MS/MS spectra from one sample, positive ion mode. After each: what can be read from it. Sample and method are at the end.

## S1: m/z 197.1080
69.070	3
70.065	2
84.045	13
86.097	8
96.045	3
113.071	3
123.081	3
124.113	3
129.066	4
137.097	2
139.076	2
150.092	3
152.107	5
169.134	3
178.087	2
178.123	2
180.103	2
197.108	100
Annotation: Ion formula probably C13H13N2+. This ion alone may not settle the call. Eluted at 2.7 min.

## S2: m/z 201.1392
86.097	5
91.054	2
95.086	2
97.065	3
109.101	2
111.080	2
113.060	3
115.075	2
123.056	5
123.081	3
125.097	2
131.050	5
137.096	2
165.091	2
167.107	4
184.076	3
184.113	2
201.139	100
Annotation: Mass differences fit NH3 to 184.113. By mass alone: 109.101 C8H13+, 95.086 C7H11+, 91.054 C7H7+. Eluted at 3.0 min.

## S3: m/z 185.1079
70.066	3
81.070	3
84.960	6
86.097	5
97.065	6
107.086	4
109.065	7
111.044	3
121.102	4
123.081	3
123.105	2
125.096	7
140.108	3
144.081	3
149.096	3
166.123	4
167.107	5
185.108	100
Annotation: By mass alone: 144.081 C10H10N+, 121.102 C9H13+, 107.086 C8H11+, 81.070 C6H9+. Eluted at 2.8 min.

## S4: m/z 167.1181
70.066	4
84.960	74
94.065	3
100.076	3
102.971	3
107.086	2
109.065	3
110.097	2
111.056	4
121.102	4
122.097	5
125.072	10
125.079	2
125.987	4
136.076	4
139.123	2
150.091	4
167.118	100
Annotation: Ion formula C9H15N2O+; adduct and structure open. Eluted at 2.7 min.

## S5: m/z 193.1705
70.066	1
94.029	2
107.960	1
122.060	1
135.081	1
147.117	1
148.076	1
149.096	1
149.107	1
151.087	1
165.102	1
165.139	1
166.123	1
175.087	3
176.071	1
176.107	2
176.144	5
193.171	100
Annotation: Ion formula probably C12H21N2+. The call may need more than this one scan. Eluted at 2.7 min.

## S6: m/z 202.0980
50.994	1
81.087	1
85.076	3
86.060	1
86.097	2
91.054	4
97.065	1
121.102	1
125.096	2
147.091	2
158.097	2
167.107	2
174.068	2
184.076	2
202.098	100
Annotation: Mass differences fit C2H4 to 174.068. By mass alone: 158.097 C11H12N+, 125.096 C8H13O+, 97.065 C6H9O+, 91.054 C7H7+, 86.097 C5H12N+, 86.060 C4H8NO+. Eluted at 2.8 min.

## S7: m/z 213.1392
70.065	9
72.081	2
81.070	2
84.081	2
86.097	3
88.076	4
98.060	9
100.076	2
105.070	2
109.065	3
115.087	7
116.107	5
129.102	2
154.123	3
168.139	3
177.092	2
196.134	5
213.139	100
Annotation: Ion formula C14H17N2+; adduct and structure open. This scan alone may not settle the call. Eluted at 2.8 min.

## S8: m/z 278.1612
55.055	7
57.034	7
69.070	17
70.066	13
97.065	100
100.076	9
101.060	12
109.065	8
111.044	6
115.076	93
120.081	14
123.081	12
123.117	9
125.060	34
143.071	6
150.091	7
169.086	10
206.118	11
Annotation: Ion C12H24NO6+, likely [M+NH4]+ of C12H20O6; structure open. Eluted at 2.7 min.
Assigned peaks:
- 55.055 C4H7+
- 57.034 C3H5O+
- 69.070 C5H9+
- 97.065 C6H9O+
- 101.060 C5H9O2+
- 109.065 C7H9O+
- 111.044 C6H7O2+
- 115.076 C6H11O2+
- 123.081 C8H11O+
- 123.117 C9H15+
- 125.060 C7H9O2+
- 143.071 C7H11O3+
- 150.091 C9H12NO+
- 169.086 C9H13O3+
- 206.118 C12H16NO2+ loss of H8O4

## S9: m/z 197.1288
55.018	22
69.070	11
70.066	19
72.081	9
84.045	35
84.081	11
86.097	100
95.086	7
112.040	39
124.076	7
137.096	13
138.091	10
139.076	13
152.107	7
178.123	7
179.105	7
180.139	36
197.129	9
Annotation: Ion C10H17N2O2+, likely [M+H]+ of C10H16N2O2; structure open. Eluted at 2.9 min.
Assigned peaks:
- 55.018 C3H3O+
- 69.070 C5H9+
- 70.066 C4H8N+
- 72.081 C4H10N+
- 84.045 C4H6NO+
- 84.081 C5H10N+
- 86.097 C5H12N+
- 95.086 C7H11+
- 112.040 C5H6NO2+ loss of C5H11N
- 124.076 C7H10NO+ loss of C3H7NO
- 137.096 C9H13O+ loss of CH4N2O
- 138.091 C8H12NO+ loss of C2H5NO
- 139.076 C8H11O2+ loss of C2H6N2
- 152.107 C9H14NO+ loss of CH3NO
- 197.129 C10H17N2O2+ precursor

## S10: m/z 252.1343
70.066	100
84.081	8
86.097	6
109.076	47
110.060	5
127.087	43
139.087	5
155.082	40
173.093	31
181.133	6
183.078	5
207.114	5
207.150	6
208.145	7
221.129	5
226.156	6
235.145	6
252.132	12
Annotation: Ion formula probably C12H18N3O3+. Eluted at 2.7 min.
Assigned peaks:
- 70.066 C4H8N+
- 84.081 C5H10N+
- 86.097 C5H12N+
- 109.076 C6H9N2+
- 110.060 C6H8NO+
- 127.087 C6H11N2O+
- 139.087 C7H11N2O+
- 155.082 C7H11N2O2+ loss of C5H7NO
- 173.093 C7H13N2O3+ loss of C5H5N
- 181.133 C10H17N2O+ loss of C2HNO2
- 183.078 C8H11N2O3+ loss of C4H7N
- 207.114 C11H15N2O2+ loss of CH3NO
- 208.145 C11H18N3O+ loss of CO2

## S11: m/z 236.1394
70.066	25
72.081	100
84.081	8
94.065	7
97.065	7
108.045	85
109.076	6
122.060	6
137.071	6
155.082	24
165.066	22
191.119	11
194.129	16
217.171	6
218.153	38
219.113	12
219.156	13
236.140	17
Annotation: Ion C12H18N3O2+, likely [M+H]+ of C12H17N3O2; structure open. Eluted at 2.7 min.
Chance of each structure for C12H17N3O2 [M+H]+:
- Cn1cccc1C(=O)NCC(=O)N1CCCC1 (in silico): 7%
- Inidascamine, NC(C(=O)N1CCCC1)C(O)c1ccncc1: 4%
- other: 89%
Assigned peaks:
- 70.066 C4H8N+
- 72.081 C4H10N+
- 84.081 C5H10N+
- 94.065 C6H8N+
- 97.065 C6H9O+
- 108.045 C6H6NO+
- 109.076 C6H9N2+
- 122.060 C7H8NO+
- 137.071 C7H9N2O+ loss of C5H9NO
- 155.082 C7H11N2O2+ loss of C5H7N
- 165.066 C8H9N2O2+ loss of C4H9N
- 191.119 C11H15N2O+ loss of CH3NO
- 194.129 C10H16N3O+ loss of C2H2O
- 219.113 C12H15N2O2+ loss of NH3
- 236.140 C12H18N3O2+ precursor

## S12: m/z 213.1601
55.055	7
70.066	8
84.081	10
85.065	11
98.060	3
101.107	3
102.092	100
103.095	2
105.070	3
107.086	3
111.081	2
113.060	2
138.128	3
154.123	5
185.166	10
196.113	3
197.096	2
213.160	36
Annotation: Ion C11H21N2O2+, likely [M+H]+ of C11H20N2O2; structure open. Eluted at 2.8 min.
Assigned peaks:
- 55.055 C4H7+
- 70.066 C4H8N+
- 84.081 C5H10N+
- 85.065 C5H9O+
- 102.092 C5H12NO+
- 154.123 C9H16NO+ loss of C2H5NO
- 185.166 C10H21N2O+ loss of CO
- 213.160 C11H21N2O2+ precursor

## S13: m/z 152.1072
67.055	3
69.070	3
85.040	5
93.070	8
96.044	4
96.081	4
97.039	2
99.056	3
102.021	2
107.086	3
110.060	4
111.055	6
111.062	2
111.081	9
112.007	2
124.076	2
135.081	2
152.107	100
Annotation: Ion formula probably C9H14NO+. Eluted at 2.8 min.
Assigned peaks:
- 67.055 C5H7+ loss of C4H7NO
- 69.070 C5H9+ loss of C4H5NO
- 93.070 C7H9+ loss of C2H5NO
- 96.044 C5H6NO+ loss of C4H8
- 96.081 C6H10N+ loss of C3H4O
- 107.086 C8H11+ loss of CH3NO
- 110.060 C6H8NO+ loss of C3H6
- 111.081 C7H11O+ loss of C2H3N
- 124.076 C7H10NO+ loss of C2H4
- 135.081 C9H11O+ loss of NH3
- 152.107 C9H14NO+ precursor

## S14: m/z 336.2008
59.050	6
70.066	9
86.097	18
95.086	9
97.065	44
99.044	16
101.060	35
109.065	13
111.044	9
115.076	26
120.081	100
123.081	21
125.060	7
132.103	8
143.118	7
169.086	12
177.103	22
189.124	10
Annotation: Ion formula C15H30NO7+; adduct and structure open. This scan alone may not settle the call. Eluted at 2.8 min.
Assigned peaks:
- 59.050 C3H7O+
- 95.086 C7H11+
- 97.065 C6H9O+
- 99.044 C5H7O2+
- 101.060 C5H9O2+
- 109.065 C7H9O+
- 111.044 C6H7O2+
- 115.076 C6H11O2+
- 123.081 C8H11O+
- 125.060 C7H9O2+
- 169.086 C9H13O3+

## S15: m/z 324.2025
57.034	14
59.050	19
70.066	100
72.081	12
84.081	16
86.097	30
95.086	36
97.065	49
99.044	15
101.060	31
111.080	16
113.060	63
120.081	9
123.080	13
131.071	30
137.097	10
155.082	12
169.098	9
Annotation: Ion formula probably C14H30NO7+. This ion alone may not settle the call. Eluted at 2.8 min.
Assigned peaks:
- 57.034 C3H5O+
- 59.050 C3H7O+
- 70.066 C4H8N+
- 72.081 C4H10N+
- 84.081 C5H10N+
- 86.097 C5H12N+
- 95.086 C7H11+
- 97.065 C6H9O+
- 99.044 C5H7O2+
- 101.060 C5H9O2+
- 111.080 C7H11O+
- 113.060 C6H9O2+
- 120.081 C8H10N+
- 123.080 C8H11O+
- 131.071 C6H11O3+
- 137.097 C9H13O+

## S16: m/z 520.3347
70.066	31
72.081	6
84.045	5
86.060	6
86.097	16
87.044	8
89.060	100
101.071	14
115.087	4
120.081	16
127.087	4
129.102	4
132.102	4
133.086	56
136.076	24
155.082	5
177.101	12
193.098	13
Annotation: Ion formula probably C22H50NO12+. Class: Organooxygen compounds. Eluted at 2.7 min.
Assigned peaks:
- 87.044 C4H7O2+
- 89.060 C4H9O2+
- 133.086 C6H13O3+

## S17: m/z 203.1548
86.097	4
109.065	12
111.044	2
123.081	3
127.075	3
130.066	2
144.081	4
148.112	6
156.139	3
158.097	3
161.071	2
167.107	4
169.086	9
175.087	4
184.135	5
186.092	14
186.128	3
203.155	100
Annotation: Ion formula probably C13H19N2+. This scan alone may not settle the call. Eluted at 2.9 min.

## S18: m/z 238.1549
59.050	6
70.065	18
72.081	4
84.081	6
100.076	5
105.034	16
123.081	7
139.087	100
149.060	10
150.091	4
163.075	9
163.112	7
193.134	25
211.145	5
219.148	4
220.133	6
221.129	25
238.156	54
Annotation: Ion formula probably C12H20N3O2+. This scan alone may not settle the call. Eluted at 2.8 min.
Assigned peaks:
- 59.050 C3H7O+
- 70.065 C4H8N+
- 72.081 C4H10N+
- 84.081 C5H10N+
- 100.076 C5H10NO+
- 105.034 C7H5O+
- 123.081 C8H11O+
- 139.087 C7H11N2O+ loss of C5H9NO
- 149.060 C9H9O2+ loss of C3H11N3
- 150.091 C9H12NO+ loss of C3H8N2O
- 163.075 C10H11O2+ loss of C2H9N3
- 163.112 C11H15O+ loss of CH5N3O
- 193.134 C11H17N2O+ loss of CH3NO
- 211.145 C11H19N2O2+ loss of HCN
- 221.129 C12H17N2O2+ loss of NH3
- 238.156 C12H20N3O2+ precursor

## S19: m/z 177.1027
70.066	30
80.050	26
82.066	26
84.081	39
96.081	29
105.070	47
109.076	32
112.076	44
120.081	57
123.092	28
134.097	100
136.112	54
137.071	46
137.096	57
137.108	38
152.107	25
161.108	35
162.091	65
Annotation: Ion formula probably C10H13N2O+. Eluted at 2.9 min.
Chance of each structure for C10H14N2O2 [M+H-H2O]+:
- O=C1C2CCCN2C(=O)C2CCCN12: 14%
- other: 86%
Assigned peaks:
- 70.066 C4H8N+
- 80.050 C5H6N+ loss of C5H7NO
- 82.066 C5H8N+ loss of C5H5NO
- 84.081 C5H10N+ loss of C5H3NO
- 96.081 C6H10N+ loss of C4H3NO
- 105.070 C8H9+ loss of C2H4N2O
- 109.076 C6H9N2+ loss of C4H4O
- 112.076 C6H10NO+ loss of C4H3N
- 120.081 C8H10N+ loss of C2H3NO
- 123.092 C7H11N2+ loss of C3H2O
- 134.097 C9H12N+ loss of HNCO
- 137.071 C7H9N2O+ loss of C3H4
- 137.096 C9H13O+ loss of CN2

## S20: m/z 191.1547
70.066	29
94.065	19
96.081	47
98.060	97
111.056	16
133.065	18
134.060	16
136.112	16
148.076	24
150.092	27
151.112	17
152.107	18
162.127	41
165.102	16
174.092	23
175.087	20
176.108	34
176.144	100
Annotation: Ion formula probably C12H19N2+. Much of the strong signal is not assigned to this ion. Eluted at 2.8 min.

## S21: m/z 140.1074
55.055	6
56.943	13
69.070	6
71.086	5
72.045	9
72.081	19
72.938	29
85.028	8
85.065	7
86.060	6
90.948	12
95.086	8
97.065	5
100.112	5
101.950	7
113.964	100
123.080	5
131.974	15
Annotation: Ion formula probably C8H14NO+. Much of the strong signal is not assigned to this ion. Eluted at 2.7 min.

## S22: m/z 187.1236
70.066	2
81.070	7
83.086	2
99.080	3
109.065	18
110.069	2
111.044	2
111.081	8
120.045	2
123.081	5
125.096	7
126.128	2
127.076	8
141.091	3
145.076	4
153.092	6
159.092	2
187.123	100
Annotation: Ion formula probably C12H15N2+. This scan alone may not settle the call. Eluted at 2.9 min.

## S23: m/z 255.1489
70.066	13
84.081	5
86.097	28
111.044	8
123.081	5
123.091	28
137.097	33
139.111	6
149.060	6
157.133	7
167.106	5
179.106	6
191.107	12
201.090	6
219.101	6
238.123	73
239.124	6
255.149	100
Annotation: Ranked ion formulas (unconfirmed): C16H19N2O+ (54% of fragment height). Top candidate: [M+H]+ of C16H18N2O. Under C16H19N2O+: peaks explained: 238.123 C16H16NO+, 139.111 C9H15O+, 137.097 C9H13O+, 123.091 C7H11N2+, 123.081 C8H11O+, 86.097 C5H12N+, 84.081 C5H10N+, 70.066 C4H8N+. Mass differences fit NH3 to 238.123. Eluted at 2.8 min.

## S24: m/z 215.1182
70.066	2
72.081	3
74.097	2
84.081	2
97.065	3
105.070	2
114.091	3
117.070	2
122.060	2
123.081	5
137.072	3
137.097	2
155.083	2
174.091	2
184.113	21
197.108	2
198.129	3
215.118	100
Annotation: Ion C13H15N2O+, likely [M+H]+ of C13H14N2O; structure open. Eluted at 2.9 min.

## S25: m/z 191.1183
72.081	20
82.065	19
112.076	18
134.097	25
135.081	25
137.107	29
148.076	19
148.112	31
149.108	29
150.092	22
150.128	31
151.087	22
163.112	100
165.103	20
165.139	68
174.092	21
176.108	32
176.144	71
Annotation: Ion formula probably C11H15N2O+. Eluted at 3.0 min.
Assigned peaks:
- 72.081 C4H10N+
- 82.065 C5H8N+
- 112.076 C6H10NO+ loss of C5H5N
- 134.097 C9H12N+ loss of C2H3NO
- 135.081 C9H11O+ loss of C2H4N2
- 137.107 C8H13N2+ loss of C3H2O
- 148.076 C9H10NO+ loss of C2H5N
- 148.112 C10H14N+ loss of HNCO
- 149.108 C9H13N2+ loss of C2H2O
- 150.092 C9H12NO+ loss of C2H3N
- 151.087 C8H11N2O+ loss of C3H4
- 165.103 C9H13N2O+ loss of C2H2
- 174.092 C11H12NO+ loss of NH3

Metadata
Species: Homo sapiens
Mass spectrometer: Q Exactive
Material: tooth crown (enamel and dentin)
Method: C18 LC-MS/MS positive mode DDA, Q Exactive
Treatment: hydrogen peroxide bleaching
Dataset: phase 3 300 human teeth samples
Tags: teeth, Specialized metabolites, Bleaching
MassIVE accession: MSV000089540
